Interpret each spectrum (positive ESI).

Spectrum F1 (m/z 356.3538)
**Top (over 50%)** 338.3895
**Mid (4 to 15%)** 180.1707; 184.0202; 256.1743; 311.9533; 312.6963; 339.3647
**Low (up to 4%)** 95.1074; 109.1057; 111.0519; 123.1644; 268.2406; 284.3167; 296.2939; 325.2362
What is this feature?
Best ion formula, uncertain: C22H46NO2+. Some main peaks are unassigned, so the spectrum may be mixed. Retention time: 1496 s.

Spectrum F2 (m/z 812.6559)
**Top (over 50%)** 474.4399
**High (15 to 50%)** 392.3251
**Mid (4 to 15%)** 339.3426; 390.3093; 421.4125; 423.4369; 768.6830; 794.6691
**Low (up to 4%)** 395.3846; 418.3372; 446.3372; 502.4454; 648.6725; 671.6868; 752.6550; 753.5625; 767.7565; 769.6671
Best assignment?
Best ion formula, uncertain: C47H91NO7P+. Retention time: 1499 s.

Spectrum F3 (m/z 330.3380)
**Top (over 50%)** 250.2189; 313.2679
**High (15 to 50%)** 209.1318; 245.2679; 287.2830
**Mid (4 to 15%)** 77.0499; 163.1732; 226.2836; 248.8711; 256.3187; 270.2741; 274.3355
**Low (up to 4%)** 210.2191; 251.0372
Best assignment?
Best ion formula, uncertain: C20H44NO2+. Some main peaks are unassigned, so the spectrum may be mixed. Retention time: 1502 s.

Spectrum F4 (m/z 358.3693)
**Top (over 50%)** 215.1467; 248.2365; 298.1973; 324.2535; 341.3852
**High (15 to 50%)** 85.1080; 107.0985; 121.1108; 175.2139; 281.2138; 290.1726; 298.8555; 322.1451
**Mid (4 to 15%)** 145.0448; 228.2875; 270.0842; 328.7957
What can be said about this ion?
Best ion formula, uncertain: C22H48NO2+. Some main peaks are unassigned, so the spectrum may be mixed. Retention time: 1502 s.

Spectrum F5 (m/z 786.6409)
**Top (over 50%)** 395.3539 [C25H47O3+]
**High (15 to 50%)** 184.0743 [C5H15NO4P+]; 339.2911 [C21H39O3+]
**Mid (4 to 15%)** 294.3170 [C20H40N+]; 392.2944 [C20H43NO4P+]; 448.3581 [C24H51NO4P+]
**Low (up to 4%)** 95.0859; 97.1017; 109.1018; 121.1019; 135.1177; 164.0090; 321.3164; 350.3806; 367.3220; 397.3691; 423.3851; 742.5805
Which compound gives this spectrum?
A weak lead: PE O-40:2, C45H88NO7P, [M+H]+. Confidence 0.62. Retention time: 1504 s.

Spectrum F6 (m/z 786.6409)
**Top (over 50%)** 392.3467
**High (15 to 50%)** 395.4033; 448.4166 [C29H54NO2+]; 768.6920
**Mid (4 to 15%)** 339.3524; 742.5859
**Low (up to 4%)** 184.0748; 294.3575; 364.3853; 390.3679; 397.4638; 420.3720; 423.5203; 476.4708; 743.6562
What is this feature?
Best ion formula, uncertain: C45H89NO7P+. A better scan would help confirm this. Confidence 0.75. Retention time: 1504 s.

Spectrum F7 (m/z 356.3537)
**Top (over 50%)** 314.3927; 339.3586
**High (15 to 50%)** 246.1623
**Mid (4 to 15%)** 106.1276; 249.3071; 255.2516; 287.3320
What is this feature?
Best ion formula, uncertain: C22H46NO2+. Retention time: 1506 s.

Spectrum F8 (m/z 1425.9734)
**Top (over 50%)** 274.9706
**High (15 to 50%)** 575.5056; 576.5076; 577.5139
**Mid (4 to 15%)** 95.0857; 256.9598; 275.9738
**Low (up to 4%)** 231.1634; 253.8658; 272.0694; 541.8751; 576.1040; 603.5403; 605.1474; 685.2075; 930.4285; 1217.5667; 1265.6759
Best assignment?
Best ion formula, uncertain: C77H142NaO17P2+. What was isolated is the M+2 isotope of that ion. Confidence 0.71. Retention time: 1506 s.

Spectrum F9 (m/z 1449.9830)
**Top (over 50%)** 274.9704 [C3H10NaO9P2+]
**High (15 to 50%)** 575.5057; 601.5217
**Mid (4 to 15%)** 95.0859 [C7H11+]; 256.9601 [C3H8NaO8P2+]; 265.2536 [C18H33O+]; 573.4907; 603.5369
**Low (up to 4%)** 97.1015; 109.1013; 121.1018; 135.1178; 176.9937; 195.0032; 237.2234; 263.2379; 849.4678; 875.4847
Identity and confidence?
Best ion formula, uncertain: C79H144NaO17P2+. Confidence 0.64. Retention time: 1509 s.

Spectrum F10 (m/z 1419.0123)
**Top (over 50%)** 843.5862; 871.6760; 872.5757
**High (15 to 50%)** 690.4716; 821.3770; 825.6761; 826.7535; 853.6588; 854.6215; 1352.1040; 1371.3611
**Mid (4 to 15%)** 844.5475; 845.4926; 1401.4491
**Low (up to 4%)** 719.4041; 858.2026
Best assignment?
Best ion formula, uncertain: C77H146NO17P2+. Some main peaks are unassigned, so the spectrum may be mixed. Retention time: 1511 s.

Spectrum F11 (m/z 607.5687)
**Top (over 50%)** 607.5695 [C39H75O4+ (precursor)]
**High (15 to 50%)** 95.0861 [C7H11+]; 97.1017 [C7H13+]; 109.1018 [C8H13+]; 123.1175 [C9H15+]; 267.2697 [C18H35O+]
**Mid (4 to 15%)** 111.1174 [C8H15+]; 137.1333 [C10H17+]; 249.2591 [C18H33+]
**Low (up to 4%)** 96.0894; 98.1050; 99.1173; 110.1050; 125.1331 [C9H17+]; 151.1490 [C11H19+]; 165.1646 [C12H21+]; 193.1962; 268.2732
Best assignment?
Composition C39H75O4+; not identified further. Confidence 1.00. Retention time: 1512 s.

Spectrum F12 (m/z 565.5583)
**Top (over 50%)** 95.0859 [C7H11+]; 239.2382 [C16H31O+]; 565.5580 [C37H73O3+ (precursor)]
**High (15 to 50%)** 97.1017 [C7H13+]; 99.1172 [C7H15+]; 109.1017 [C8H13+]; 111.1173 [C8H15+]; 113.1329 [C8H17+]; 123.1173 [C9H15+]; 257.2492 [C16H33O2+]; 297.2799 [C19H37O2+]
**Mid (4 to 15%)** 125.1333 [C9H17+]; 127.1487 [C9H19+]; 137.1332 [C10H17+]; 141.1643 [C10H21+]; 151.1486 [C11H19+]; 169.1953 [C12H25+]; 221.2279 [C16H29+]
Which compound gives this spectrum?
Best ion formula, uncertain: C37H73O3+. This ion alone may not settle the call. Confidence 0.71. Retention time: 1515 s.

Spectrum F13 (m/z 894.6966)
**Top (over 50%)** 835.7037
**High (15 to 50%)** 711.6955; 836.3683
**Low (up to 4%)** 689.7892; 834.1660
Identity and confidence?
Best ion formula, uncertain: C50H98NNaO8P+. This ion alone may not settle the call. Retention time: 1517 s.

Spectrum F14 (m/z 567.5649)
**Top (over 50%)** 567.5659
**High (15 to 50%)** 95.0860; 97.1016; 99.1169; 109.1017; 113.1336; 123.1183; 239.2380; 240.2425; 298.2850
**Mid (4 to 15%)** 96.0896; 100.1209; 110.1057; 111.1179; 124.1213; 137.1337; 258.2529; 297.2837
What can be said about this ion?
By mass alone: 113.1336 C8H17+, 111.1179 C8H15+, 109.1017 C8H13+, 99.1169 C7H15+, 97.1016 C7H13+, 95.0860 C7H11+. Retention time: 1517 s.

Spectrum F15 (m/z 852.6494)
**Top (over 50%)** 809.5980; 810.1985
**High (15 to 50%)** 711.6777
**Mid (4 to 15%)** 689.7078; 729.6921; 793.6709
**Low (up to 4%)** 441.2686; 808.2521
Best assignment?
Composition C47H92NNaO8P+; not identified further. A better scan would help confirm this. Retention time: 1519 s.

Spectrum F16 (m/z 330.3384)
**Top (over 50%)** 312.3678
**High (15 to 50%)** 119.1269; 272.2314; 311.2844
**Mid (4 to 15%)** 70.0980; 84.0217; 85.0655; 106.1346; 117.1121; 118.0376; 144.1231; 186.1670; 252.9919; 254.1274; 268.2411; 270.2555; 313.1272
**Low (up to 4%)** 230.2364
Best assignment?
Best ion formula, uncertain: C20H44NO2+. Some main peaks are unassigned, so the spectrum may be mixed. Retention time: 1521 s.

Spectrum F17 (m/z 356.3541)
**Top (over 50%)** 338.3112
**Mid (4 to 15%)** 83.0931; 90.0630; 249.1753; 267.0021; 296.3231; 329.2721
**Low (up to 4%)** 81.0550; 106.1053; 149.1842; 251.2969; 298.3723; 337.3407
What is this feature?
Composition C22H46NO2+; not identified further. Some main peaks are unassigned, so the spectrum may be mixed. Retention time: 1523 s.

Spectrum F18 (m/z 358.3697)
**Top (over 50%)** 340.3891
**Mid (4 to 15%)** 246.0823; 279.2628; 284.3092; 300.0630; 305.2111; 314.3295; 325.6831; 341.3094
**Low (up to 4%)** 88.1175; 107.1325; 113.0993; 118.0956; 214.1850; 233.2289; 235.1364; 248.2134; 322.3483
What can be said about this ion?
Best ion formula, uncertain: C22H48NO2+. Retention time: 1524 s.

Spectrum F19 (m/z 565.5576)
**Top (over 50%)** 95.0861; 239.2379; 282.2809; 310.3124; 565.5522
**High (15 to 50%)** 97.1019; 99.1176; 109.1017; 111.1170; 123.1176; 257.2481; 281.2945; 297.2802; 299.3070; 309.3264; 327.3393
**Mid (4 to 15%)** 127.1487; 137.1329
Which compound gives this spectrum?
By mass alone: 137.1329 C10H17+, 127.1487 C9H19+, 123.1176 C9H15+, 111.1170 C8H15+, 109.1017 C8H13+, 99.1176 C7H15+, 97.1019 C7H13+, 95.0861 C7H11+. Retention time: 1526 s.

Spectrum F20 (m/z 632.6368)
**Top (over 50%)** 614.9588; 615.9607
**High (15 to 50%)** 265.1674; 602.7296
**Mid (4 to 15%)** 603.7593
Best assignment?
Composition C42H82NO2+; not identified further. A better scan would help confirm this. Some main peaks are unassigned, so the spectrum may be mixed. Retention time: 1528 s.

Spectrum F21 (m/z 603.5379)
**Top (over 50%)** 95.0860 [C7H11+]; 97.1017 [C7H13+]; 109.1018 [C8H13+]; 121.1019 [C9H13+]; 135.1176 [C10H15+]; 265.2541 [C18H33O+]; 603.5381 [C39H71O4+ (precursor)]
**High (15 to 50%)** 93.0704 [C7H9+]; 107.0861 [C8H11+]; 111.1174 [C8H15+]; 123.1175 [C9H15+]; 149.1334 [C11H17+]; 247.2434 [C18H31+]; 252.2701
**Mid (4 to 15%)** 137.1332 [C10H17+]; 151.1490 [C11H19+]; 163.1491 [C12H19+]; 165.1647 [C12H21+]
Annotation?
Likely formula C39H72O5 ([M+H-H2O]+, ion C39H71O4+). Class: Glycerolipids. Confidence 0.87. Retention time: 1532 s.

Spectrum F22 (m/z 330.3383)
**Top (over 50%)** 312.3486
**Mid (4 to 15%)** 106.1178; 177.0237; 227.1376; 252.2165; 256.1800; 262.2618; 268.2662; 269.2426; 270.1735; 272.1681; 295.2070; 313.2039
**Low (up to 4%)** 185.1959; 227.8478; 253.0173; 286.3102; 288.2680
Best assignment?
Best ion formula, uncertain: C20H44NO2+. Some main peaks are unassigned, so the spectrum may be mixed. Retention time: 1533 s.

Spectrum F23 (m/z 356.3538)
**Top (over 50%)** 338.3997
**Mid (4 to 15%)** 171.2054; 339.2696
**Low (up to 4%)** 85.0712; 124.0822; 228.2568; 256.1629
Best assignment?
Composition C22H46NO2+; not identified further. Some main peaks are unassigned, so the spectrum may be mixed. Retention time: 1533 s.

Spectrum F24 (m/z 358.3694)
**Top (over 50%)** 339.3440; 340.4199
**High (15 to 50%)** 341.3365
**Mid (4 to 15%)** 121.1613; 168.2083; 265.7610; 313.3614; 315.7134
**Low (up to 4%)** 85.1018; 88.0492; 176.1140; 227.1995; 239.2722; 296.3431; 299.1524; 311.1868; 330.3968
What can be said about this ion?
Best ion formula, uncertain: C22H48NO2+. Some main peaks are unassigned, so the spectrum may be mixed. Retention time: 1535 s.

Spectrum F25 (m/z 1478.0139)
**Top (over 50%)** 274.9706 [C3H10NaO9P2+]
**High (15 to 50%)** 601.5217; 603.5374
**Mid (4 to 15%)** 95.0857 [C7H11+]; 176.9924 [C3H7NaO5P+]; 256.9602 [C3H8NaO8P2+]; 265.2539 [C18H33O+]; 875.4833
**Low (up to 4%)** 97.1013; 109.1012; 135.1170; 195.0037; 247.2423; 278.9413; 877.4976; 1252.2919; 1452.4945; 1470.9459
What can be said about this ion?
A weak lead: CL 72:5, C81H148O17P2, [M+Na]+. Confidence 0.58. Retention time: 1536 s.

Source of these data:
Source: Homo sapiens
Mass spectrometer: LTQ Orbitrap Velos
Strain: HEK293T
Treatment: viral protein N plasmid
Material: cells
Time: 48 h
Project: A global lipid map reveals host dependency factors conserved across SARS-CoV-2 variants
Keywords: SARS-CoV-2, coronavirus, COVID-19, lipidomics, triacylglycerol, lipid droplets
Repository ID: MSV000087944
